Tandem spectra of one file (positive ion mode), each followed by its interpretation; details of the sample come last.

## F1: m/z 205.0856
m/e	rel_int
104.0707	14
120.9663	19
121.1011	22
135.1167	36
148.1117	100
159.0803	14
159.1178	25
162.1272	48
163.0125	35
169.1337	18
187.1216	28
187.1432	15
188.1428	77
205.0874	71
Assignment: Losses from the precursor: CH2O2 to 159.0803. No formula scored well. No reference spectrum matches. Eluted at 76.7 min.

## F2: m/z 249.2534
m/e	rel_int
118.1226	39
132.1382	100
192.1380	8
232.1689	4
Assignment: Low-mass fragments fit 132.1382 C7H18NO+, 118.1226 C6H16NO+. No formula scored well. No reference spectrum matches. Eluted at 76.3 min.

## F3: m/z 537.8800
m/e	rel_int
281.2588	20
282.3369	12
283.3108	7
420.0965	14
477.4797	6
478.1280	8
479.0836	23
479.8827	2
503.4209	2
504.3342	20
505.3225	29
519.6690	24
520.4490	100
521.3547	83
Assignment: Likely inorganic or metal-containing ion. This scan alone may not settle the call. (p = 0.78). Eluted at 76.9 min.

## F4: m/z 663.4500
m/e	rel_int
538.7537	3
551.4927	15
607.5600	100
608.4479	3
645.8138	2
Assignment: Composition C42H64O4P+; not identified further. This scan alone may not settle the call. Much of the strong signal is not assigned to this ion. Eluted at 76.8 min.

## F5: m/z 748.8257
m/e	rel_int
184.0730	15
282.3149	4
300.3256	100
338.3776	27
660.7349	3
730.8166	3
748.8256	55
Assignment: Tentative formulas, best first: C51H106NO+, score 0.88. If C51H106NO+: fragments: 338.3776 C23H48N+, 300.3256 C19H42NO+. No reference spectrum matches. Eluted at 76.4 min.

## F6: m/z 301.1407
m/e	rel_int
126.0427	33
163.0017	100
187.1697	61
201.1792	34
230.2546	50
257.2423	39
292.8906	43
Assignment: C16H22NaO4+; most likely C16H22O4 as [M+Na]+. No structure assigned. Eluted at 77.1 min.

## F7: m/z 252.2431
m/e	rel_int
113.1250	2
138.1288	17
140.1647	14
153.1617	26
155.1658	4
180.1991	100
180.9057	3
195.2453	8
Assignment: Composition C15H30N3+; not identified further. This scan alone may not settle the call. Much of the strong signal is not assigned to this ion. Eluted at 76.7 min.

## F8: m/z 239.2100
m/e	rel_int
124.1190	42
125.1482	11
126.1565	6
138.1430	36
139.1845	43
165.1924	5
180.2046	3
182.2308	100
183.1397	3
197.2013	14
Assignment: Composition C14H27N2O+; not identified further. This scan alone may not settle the call. Much of the strong signal is not assigned to this ion. Eluted at 76.7 min.

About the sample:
Organism or sample type: Homo sapiens
Instrument: LTQ Orbitrap Velos
Run details: treatment: icMERS-CoV infection; method: lipidomics LC-MS/MS positive mode, HSS T3 column, LTQ Orbitrap Velos; material: primary human airway epithelial cells; time: 48 h
Study: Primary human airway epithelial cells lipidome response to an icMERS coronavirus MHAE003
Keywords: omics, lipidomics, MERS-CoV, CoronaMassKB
